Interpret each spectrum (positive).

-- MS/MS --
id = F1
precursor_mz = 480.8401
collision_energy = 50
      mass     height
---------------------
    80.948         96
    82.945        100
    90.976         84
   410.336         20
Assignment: Reads as inorganic or metal-containing ion. Retention time: 501 s.

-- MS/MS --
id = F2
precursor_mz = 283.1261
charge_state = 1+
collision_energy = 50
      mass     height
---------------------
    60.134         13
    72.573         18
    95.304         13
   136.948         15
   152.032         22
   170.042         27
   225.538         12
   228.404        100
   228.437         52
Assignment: Tentative composition C11H20N2NaO5+. Much of the strong signal is not assigned to this ion. Retention time: 501 s.

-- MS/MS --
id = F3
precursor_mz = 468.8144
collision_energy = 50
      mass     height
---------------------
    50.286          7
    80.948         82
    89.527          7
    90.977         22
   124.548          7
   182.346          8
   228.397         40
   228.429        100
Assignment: Reads as inorganic or metal-containing ion. Retention time: 501 s.

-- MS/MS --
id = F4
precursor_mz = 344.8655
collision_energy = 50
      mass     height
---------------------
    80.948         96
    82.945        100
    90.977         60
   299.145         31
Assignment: Reads as inorganic or metal-containing ion. Retention time: 503 s.

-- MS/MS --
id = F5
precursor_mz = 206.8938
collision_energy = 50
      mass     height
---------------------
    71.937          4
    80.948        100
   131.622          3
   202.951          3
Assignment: Probably not a sample metabolite as such: salt cluster ion, CHO2Cl2Na4+. A better scan would help confirm this. Retention time: 501 s.

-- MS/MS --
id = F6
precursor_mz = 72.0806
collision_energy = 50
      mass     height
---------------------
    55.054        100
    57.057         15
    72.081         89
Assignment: Composition C4H10N+; not identified further. Possibly formed in the source. Retention time: 501 s.
Peaks: m/z 72.081 precursor | m/z 55.054 C4H7+ loss of NH3

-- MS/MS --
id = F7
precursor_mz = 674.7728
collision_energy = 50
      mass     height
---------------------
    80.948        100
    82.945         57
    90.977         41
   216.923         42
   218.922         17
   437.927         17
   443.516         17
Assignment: Reads as inorganic or metal-containing ion. Retention time: 502 s.

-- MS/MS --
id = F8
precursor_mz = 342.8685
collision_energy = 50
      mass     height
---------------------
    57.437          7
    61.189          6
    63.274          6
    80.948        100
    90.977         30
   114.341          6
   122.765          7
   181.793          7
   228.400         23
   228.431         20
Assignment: Probably not a sample metabolite as such: salt cluster ion, C3H3O6Cl2Na6+. A better scan would help confirm this. Retention time: 501 s.

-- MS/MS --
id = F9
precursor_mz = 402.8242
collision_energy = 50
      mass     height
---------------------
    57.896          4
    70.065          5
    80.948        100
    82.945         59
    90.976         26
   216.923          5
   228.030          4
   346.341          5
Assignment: Reads as inorganic or metal-containing ion. A better scan would help confirm this. Retention time: 501 s.

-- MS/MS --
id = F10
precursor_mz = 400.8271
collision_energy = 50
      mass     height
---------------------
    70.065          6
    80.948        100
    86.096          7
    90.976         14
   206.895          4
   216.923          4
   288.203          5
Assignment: Reads as inorganic or metal-containing ion. Retention time: 501 s.

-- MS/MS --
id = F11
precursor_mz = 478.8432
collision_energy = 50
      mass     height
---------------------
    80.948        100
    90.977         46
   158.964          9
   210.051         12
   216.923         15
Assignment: Reads as inorganic or metal-containing ion. Retention time: 501 s.

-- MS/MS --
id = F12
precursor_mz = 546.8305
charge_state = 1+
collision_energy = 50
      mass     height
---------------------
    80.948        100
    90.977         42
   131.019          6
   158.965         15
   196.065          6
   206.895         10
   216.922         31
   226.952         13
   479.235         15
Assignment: Reads as inorganic or metal-containing ion. Retention time: 501 s.

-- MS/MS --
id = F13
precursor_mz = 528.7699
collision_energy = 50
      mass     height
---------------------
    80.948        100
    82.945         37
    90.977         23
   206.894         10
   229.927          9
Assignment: Reads as inorganic or metal-containing ion. Retention time: 502 s.

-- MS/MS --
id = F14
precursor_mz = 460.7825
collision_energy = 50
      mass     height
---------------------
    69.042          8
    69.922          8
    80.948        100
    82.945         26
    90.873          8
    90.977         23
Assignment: Reads as inorganic or metal-containing ion. A better scan would help confirm this. Retention time: 502 s.

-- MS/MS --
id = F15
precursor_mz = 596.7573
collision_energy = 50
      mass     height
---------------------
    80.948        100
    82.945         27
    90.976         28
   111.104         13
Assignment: Reads as inorganic or metal-containing ion. Retention time: 502 s.

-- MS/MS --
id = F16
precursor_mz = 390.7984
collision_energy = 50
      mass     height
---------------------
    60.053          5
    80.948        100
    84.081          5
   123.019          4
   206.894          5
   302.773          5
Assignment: Reads as inorganic or metal-containing ion. A better scan would help confirm this. Retention time: 502 s.

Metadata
Species: Escherichia coli
MS platform: Thermo Orbitrap Exploris 240
Dose: 4x MIC
Time: 0 h
Material: culture supernatant
Strain: clinical isolate
Title: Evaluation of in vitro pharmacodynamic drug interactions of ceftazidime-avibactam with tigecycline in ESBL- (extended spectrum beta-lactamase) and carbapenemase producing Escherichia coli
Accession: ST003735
